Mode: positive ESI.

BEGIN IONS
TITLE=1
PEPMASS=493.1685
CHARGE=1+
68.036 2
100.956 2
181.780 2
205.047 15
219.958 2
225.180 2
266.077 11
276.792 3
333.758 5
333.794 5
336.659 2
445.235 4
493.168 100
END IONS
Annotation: The ion is C22H30NaO11+. This scan alone may not settle the call. Retention time: 3.5 min.

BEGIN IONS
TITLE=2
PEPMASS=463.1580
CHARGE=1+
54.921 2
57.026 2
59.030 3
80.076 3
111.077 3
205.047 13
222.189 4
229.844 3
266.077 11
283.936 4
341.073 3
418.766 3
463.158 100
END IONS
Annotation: The ion is C21H28NaO10+. This scan alone may not settle the call. Retention time: 3.6 min.

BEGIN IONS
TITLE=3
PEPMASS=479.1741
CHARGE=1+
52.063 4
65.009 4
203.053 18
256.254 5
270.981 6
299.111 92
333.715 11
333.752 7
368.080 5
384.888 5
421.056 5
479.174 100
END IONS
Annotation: Tentative composition C18H32NaO13+. Estimated probability 0.51. Retention time: 3.6 min.
Ranked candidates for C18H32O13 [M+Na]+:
  CC1OC(OC2C(O)C(C)OC(OC3C(O)OC(CO)C(O)C3O)C2O)C(O)CC1O, p=0.12
  not listed, p=0.88
Peaks:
  479.174: C18H32NaO13+ precursor
  299.111: C12H20NaO7+
  203.053: C6H12NaO6+

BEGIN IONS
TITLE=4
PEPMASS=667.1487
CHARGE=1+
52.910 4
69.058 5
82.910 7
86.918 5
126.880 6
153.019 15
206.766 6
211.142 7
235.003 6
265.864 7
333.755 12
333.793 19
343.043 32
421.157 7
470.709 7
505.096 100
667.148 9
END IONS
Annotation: Tentative composition C27H32NaO18+. Estimated probability 0.81. Retention time: 3.7 min.
Peaks:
  667.148: C27H32NaO18+ precursor
  505.096: C21H22NaO13+
  343.043: C15H12NaO8+
  153.019: C7H5O4+

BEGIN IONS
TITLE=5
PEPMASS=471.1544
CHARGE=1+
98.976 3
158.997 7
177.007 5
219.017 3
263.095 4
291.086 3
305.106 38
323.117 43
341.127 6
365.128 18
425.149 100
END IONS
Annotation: Losses from the precursor: CH2O2 to 425.149. Candidate ion formulas, none certain: C19H27N4O8S+ 0.15. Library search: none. Retention time: 3.9 min.

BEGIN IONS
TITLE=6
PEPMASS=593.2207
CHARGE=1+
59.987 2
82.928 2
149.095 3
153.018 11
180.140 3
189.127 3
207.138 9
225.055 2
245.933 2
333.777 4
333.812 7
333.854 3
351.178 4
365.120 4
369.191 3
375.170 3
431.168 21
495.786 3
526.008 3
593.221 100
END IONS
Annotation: Tentative composition C27H38NaO13+. Estimated probability 0.81. Retention time: 3.9 min.
Peaks:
  593.221: C27H38NaO13+ precursor
  431.168: C21H28NaO8+
  365.120: C16H22NaO8+
  351.178: C17H28NaO6+
  225.055: C14H9O3+
  207.138: C13H19O2+
  189.127: C13H17O+
  153.018: C7H5O4+
  149.095: C10H13O+

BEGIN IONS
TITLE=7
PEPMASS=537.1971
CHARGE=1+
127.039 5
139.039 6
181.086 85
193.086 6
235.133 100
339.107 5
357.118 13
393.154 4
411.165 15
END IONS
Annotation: Tentative composition C26H33O12+. Estimated probability 0.77. Retention time: 4.0 min.
Peaks:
  411.165: C20H27O9+
  357.118: C16H21O9+
  339.107: C16H19O8+
  235.133: C14H19O3+
  193.086: C11H13O3+
  181.086: C10H13O3+
  139.039: C7H7O3+
  127.039: C6H7O3+

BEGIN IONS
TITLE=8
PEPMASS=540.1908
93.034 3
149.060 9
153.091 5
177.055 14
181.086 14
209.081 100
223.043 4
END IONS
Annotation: Candidate ion formulas, none certain: C21H34NO15+ 0.63. Under C21H34NO15+: peaks explained: 209.081 C11H13O4+, 181.086 C10H13O3+, 177.055 C10H9O3+, 153.091 C9H13O2+, 149.060 C9H9O2+. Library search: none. Retention time: 4.2 min.

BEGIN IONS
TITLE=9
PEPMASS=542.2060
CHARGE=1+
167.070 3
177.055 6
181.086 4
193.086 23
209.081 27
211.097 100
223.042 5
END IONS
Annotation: Tentative composition C25H36NO10S+. Estimated probability 0.83. Retention time: 4.2 min.
Peaks:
  223.042: C11H11O3S+
  211.097: C11H15O4+
  209.081: C11H13O4+
  193.086: C11H13O3+
  181.086: C10H13O3+
  177.055: C10H9O3+

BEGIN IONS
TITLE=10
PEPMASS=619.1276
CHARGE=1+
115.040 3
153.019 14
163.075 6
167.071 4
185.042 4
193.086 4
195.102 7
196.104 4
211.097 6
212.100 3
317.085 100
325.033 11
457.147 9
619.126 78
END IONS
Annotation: [M+Na]+ of C26H28O16; a weak lead is Quercetin 3-sambubioside, O=c1c(OC2OC(CO)C(O)C(O)C2OC2OCC(O)C(O)C2O)c(-c2ccc(O)c(O)c2)oc2cc(O)cc(O)c12 or something close to it. Estimated probability 0.51. Retention time: 4.2 min.
Ranked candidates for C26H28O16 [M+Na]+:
  Quercetin 3-sambubioside, O=c1c(OC2OC(CO)C(O)C(O)C2OC2OCC(O)C(O)C2O)c(-c2ccc(O)c(O)c2)oc2cc(O)cc(O)c12, p=0.28
  Quercetin-3-O-vicianoside, O=c1c(OC2OC(COC3OCC(O)C(O)C3O)C(O)C(O)C2O)c(-c2ccc(O)c(O)c2)oc2cc(O)cc(O)c12, p=0.05
  not listed, p=0.67
Peaks:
  619.126: C26H28NaO16+ precursor
  325.033: C15H10NaO7+
  317.085: C11H18NaO9+
  211.097: C11H15O4+
  195.102: C11H15O3+
  185.042: C6H10NaO5+
  163.075: C10H11O2+
  153.019: C7H5O4+

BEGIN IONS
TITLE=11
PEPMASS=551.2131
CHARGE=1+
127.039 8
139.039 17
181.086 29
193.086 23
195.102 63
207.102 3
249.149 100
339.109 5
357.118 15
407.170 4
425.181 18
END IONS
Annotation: Tentative composition C27H35O12+. Estimated probability 0.62. Retention time: 4.3 min.
Peaks:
  425.181: C21H29O9+
  407.170: C21H27O8+
  357.118: C16H21O9+
  339.109: C16H19O8+
  249.149: C15H21O3+
  195.102: C11H15O3+
  193.086: C11H13O3+
  181.086: C10H13O3+
  139.039: C7H7O3+
  127.039: C6H7O3+

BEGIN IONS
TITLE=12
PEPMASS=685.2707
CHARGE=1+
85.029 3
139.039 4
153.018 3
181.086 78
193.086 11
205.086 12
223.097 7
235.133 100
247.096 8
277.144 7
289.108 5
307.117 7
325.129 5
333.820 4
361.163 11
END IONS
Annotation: Tentative composition C32H45O16+. Estimated probability 0.82. Retention time: 4.3 min.
Peaks:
  361.163: C20H25O6+
  325.129: C16H21O7+
  307.117: C16H19O6+
  289.108: C16H17O5+
  277.144: C16H21O4+
  247.096: C14H15O4+
  235.133: C14H19O3+
  223.097: C12H15O4+
  205.086: C12H13O3+
  193.086: C11H13O3+
  181.086: C10H13O3+

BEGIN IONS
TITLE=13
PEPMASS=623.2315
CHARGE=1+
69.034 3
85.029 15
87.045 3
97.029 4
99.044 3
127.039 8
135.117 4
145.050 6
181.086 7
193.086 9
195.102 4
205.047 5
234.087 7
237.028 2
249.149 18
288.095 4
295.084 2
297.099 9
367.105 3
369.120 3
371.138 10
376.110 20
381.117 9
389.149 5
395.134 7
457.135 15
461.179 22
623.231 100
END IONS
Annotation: Tentative composition C28H40NaO14+. This scan alone may not settle the call. Estimated probability 0.77. Retention time: 4.3 min.
Peaks:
  623.231: C28H40NaO14+ precursor
  461.179: C22H30NaO9+
  457.135: C20H25O12+
  395.134: C19H23O9+
  367.105: C17H19O9+
  288.095: C23H12+•
  249.149: C15H21O3+
  234.087: C11H15NaO4+•
  205.047: C9H10NaO4+
  195.102: C11H15O3+
  193.086: C11H13O3+
  181.086: C10H13O3+
  145.050: C6H9O4+
  135.117: C10H15+
  127.039: C6H7O3+
  99.044: C5H7O2+
  97.029: C5H5O2+
  87.045: C4H7O2+
  85.029: C4H5O2+
  69.034: C4H5O+

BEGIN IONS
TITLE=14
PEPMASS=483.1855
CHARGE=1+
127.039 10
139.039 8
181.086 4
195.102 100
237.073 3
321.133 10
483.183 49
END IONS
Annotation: Likely formula C23H30O11 ([M+H]+, ion C23H31O11+). Estimated probability 0.90. Retention time: 4.3 min.
Peaks:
  483.183: C23H31O11+ precursor
  321.133: C17H21O6+
  195.102: C11H15O3+
  181.086: C10H13O3+
  139.039: C7H7O3+
  127.039: C6H7O3+

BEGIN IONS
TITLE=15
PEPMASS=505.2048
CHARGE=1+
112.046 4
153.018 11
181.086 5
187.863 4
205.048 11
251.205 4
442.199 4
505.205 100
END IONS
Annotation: Tentative composition C24H34NaO10+. This scan alone may not settle the call. Estimated probability 0.70. Retention time: 4.3 min.
Peaks:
  505.205: C24H34NaO10+ precursor
  205.048: C9H10NaO4+
  181.086: C10H13O3+
  153.018: C7H5O4+

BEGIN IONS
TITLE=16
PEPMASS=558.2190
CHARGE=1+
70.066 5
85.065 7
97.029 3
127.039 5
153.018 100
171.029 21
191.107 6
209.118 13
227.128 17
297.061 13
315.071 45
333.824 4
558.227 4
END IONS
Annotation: [M+NH4]+ of C25H32O13; a weak lead is CC(C=CCC1C(=O)CCC1CC(=O)O)OC1OC(COC(=O)c2cc(O)c(O)c(O)c2)C(O)C(O)C1O or something close to it. Estimated probability 0.51. Retention time: 4.3 min.
Ranked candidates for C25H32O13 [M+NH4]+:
  O=C(O)CC1CCC(=O)C1CC=CCCOC1OC(COC(=O)c2cc(O)c(O)c(O)c2)C(O)C(O)C1O, p=0.16
  CC(C=CCC1C(=O)CCC1CC(=O)O)OC1OC(COC(=O)c2cc(O)c(O)c(O)c2)C(O)C(O)C1O, p=0.04
  not listed, p=0.80
Peaks:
  315.071: C13H15O9+
  297.061: C13H13O8+
  227.128: C12H19O4+
  209.118: C12H17O3+
  191.107: C12H15O2+
  171.029: C7H7O5+
  153.018: C7H5O4+
  127.039: C6H7O3+
  85.065: C5H9O+

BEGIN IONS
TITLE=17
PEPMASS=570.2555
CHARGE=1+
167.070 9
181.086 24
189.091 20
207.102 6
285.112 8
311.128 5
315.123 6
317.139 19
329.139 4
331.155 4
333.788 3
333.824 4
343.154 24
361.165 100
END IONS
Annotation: [M+NH4]+ of C27H36O12; a weak lead is COc1cc(C2Oc3c(OC)cc(CCCO)cc3C2COC2OC(CO)C(O)C(O)C2O)cc(OC)c1O or something close to it. Class: 2-arylbenzofuran flavonoids. Estimated probability 0.52. Retention time: 4.4 min.
Peaks:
  361.165: C20H25O6+
  343.154: C20H23O5+
  317.139: C18H21O5+
  315.123: C18H19O5+
  311.128: C19H19O4+
  285.112: C17H17O4+
  207.102: C12H15O3+
  189.091: C12H13O2+
  181.086: C10H13O3+
  167.070: C9H11O3+

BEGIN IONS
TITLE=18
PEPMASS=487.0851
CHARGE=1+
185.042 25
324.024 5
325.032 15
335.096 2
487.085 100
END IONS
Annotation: [M+Na]+ of C21H20O12; a weak lead is Hyperoside, O=c1c(OC2OC(CO)C(O)C(O)C2O)c(-c2ccc(O)c(O)c2)oc2cc(O)cc(O)c12 or something close to it. Class: Flavonoids. Estimated probability 0.65. Retention time: 4.5 min.
Ranked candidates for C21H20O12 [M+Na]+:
  Hyperoside, O=c1c(OC2OC(CO)C(O)C(O)C2O)c(-c2ccc(O)c(O)c2)oc2cc(O)cc(O)c12, p=0.65
  Isoquercitroside, O=c1c(OC2OC(C(O)CO)C(O)C2O)c(-c2ccc(O)c(O)c2)oc2cc(O)cc(O)c12, p=0.08
  not listed, p=0.27
Peaks:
  487.085: C21H20NaO12+ precursor
  325.032: C15H10NaO7+
  324.024: C15H9NaO7+•
  185.042: C6H10NaO5+

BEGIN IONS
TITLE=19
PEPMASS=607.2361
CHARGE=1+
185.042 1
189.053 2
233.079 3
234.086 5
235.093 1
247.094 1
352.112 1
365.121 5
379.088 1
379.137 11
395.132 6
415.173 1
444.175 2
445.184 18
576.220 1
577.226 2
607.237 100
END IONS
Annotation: [M+Na]+ of C28H40O13; a weak lead is COc1cc(CCCO)cc(OC)c1OC(CO)Cc1cc(OC)c(OC2OC(CO)C(O)C(O)C2O)c(OC)c1 or something close to it. Estimated probability 0.52. Retention time: 4.6 min.
Ranked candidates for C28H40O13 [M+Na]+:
  COc1cc(CCCO)cc(OC)c1OC(CO)Cc1cc(OC)c(OC2OC(CO)C(O)C(O)C2O)c(OC)c1, p=0.52
  not listed, p=0.48
Peaks:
  607.237: C28H40NaO13+ precursor
  577.226: C27H38NaO12+ (loss of CH2O)
  445.184: C22H30NaO8+
  444.175: C22H29NaO8+•
  415.173: C21H28NaO7+
  395.132: C17H24NaO9+
  379.137: C17H24NaO8+
  365.121: C16H22NaO8+
  247.094: C12H16NaO4+
  234.086: C11H15NaO4+•
  233.079: C11H14NaO4+
  189.053: C9H10NaO3+
  185.042: C6H10NaO5+

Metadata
Source: Melaleuca alternifolia
Instrument: Orbitrap Fusion
Study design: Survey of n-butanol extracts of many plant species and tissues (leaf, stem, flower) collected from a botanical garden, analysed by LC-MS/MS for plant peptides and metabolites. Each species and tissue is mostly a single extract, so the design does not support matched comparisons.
Material: leaf
Setting: botanical garden, adult live plants
Study: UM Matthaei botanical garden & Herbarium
